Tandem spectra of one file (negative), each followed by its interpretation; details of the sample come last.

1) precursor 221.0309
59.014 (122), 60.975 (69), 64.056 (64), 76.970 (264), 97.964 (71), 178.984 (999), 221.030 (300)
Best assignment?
Likely inorganic or metal-containing ion. Estimated probability 0.80. Retention 8.3 min. CE 77.

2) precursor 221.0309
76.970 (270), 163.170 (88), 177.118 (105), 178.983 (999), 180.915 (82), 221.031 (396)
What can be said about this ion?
Likely inorganic or metal-containing ion. Estimated probability 0.65. Retention 8.3 min. CE 77.

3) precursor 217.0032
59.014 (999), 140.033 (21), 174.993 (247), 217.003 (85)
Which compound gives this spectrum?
Mass differences fit C2H2O to 174.993. Formula candidates: C4H11O6P2- 0.10. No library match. Retention 8.4 min. CE 77.

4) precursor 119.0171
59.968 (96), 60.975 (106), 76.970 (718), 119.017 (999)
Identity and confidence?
Tentative composition C4H7O2S-. Likely class: Sulfonyls. Estimated probability 0.51. The spectrum may be mixed. Retention 8.4 min. CE 77.
Peak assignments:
  m/z 119.017 precursor
  m/z 76.970 CHO2S- (C3H6 lost)
  m/z 60.975 CHOS- (C3H6O lost)

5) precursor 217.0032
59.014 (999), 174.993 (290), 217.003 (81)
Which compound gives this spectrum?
Mass differences fit C2H2O to 174.993. Formula candidates: C4H11O6P2- 0.22. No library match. Retention 8.3 min. CE 77.

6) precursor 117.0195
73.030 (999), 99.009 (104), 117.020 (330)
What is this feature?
[M-H]- of C4H6O4; best candidate, uncertain: Succinic acid, O=C(O)CCC(=O)O. Estimated probability 0.50. Retention 8.4 min. CE 77.
Peak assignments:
  m/z 117.020 precursor
  m/z 99.009 C4H3O3- (H2O lost)
  m/z 73.030 C3H5O2- (CO2 lost)
Possible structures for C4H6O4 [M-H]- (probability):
  Succinic acid, O=C(O)CCC(=O)O 50%
  not listed 50%

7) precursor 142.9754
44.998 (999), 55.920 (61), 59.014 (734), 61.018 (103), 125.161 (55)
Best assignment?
Likely salt cluster ion: C3H4O4K-. Estimated probability 0.97. Retention 8.3 min. CE 77.

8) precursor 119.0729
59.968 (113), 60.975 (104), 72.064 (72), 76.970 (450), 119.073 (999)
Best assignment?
Likely inorganic or metal-containing ion. A better scan would help confirm this. Estimated probability 0.78. The spectrum may be mixed. Retention 8.3 min. CE 77.

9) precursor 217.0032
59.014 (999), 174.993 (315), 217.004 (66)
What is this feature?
Mass differences fit C2H2O to 174.993. Formula candidates: C4H11O6P2- 0.31. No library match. Retention 8.3 min. CE 77.

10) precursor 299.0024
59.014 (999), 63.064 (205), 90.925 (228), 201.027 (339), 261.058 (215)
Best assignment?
Mass differences fit H3PO4 to 201.027. No confident formula. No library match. Retention 8.3 min. CE 77.

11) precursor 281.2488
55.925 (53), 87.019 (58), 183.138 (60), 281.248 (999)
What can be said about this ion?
Tentative composition C18H33O2-. Retention 8.3 min. CE 77.

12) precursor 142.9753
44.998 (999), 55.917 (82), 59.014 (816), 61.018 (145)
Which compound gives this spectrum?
Likely salt cluster ion: C3H4O4K-. Estimated probability 0.97. Retention 8.3 min. CE 77.

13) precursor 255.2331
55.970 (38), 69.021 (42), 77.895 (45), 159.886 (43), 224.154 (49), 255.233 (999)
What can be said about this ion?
Ion formula C16H31O2-; adduct and structure open. Retention 8.4 min. CE 77.

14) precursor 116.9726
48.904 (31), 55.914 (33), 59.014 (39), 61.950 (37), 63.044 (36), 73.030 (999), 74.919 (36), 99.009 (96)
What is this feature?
No confident formula. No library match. The spectrum may be mixed. Retention 8.4 min. CE 77.

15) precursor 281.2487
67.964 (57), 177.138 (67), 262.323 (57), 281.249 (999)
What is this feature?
Ion formula C18H33O2-; adduct and structure open. Retention 8.3 min. CE 77.

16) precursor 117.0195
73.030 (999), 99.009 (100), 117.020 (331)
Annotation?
[M-H]- of C4H6O4; best candidate, uncertain: Succinic acid, O=C(O)CCC(=O)O. Estimated probability 0.50. Retention 8.3 min. CE 77.
Peak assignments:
  m/z 117.020 precursor
  m/z 99.009 C4H3O3- (H2O lost)
  m/z 73.030 C3H5O2- (CO2 lost)
Possible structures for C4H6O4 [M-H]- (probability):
  Succinic acid, O=C(O)CCC(=O)O 50%
  not listed 50%

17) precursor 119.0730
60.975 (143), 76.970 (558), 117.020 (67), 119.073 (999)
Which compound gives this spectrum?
Likely inorganic or metal-containing ion. A better scan would help confirm this. Estimated probability 0.78. The spectrum may be mixed. Retention 8.3 min. CE 77.

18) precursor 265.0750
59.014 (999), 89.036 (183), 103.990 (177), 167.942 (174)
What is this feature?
Tentative composition C10H17O6S-. A better scan would help confirm this. Estimated probability 0.70. Retention 8.3 min. CE 77.
Peak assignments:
  m/z 59.014 C2H3O2-

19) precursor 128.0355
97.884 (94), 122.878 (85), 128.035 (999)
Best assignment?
Ion formula C5H6NO3-; adduct and structure open. A better scan would help confirm this. Retention 8.3 min. CE 77.

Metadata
Organism or sample type: Escherichia coli
Instrument: Thermo Orbitrap Exploris 240
Run details: dose: 4x MIC; material: bacterial cell pellet; strain: clinical isolate; time: 2 h
Dataset: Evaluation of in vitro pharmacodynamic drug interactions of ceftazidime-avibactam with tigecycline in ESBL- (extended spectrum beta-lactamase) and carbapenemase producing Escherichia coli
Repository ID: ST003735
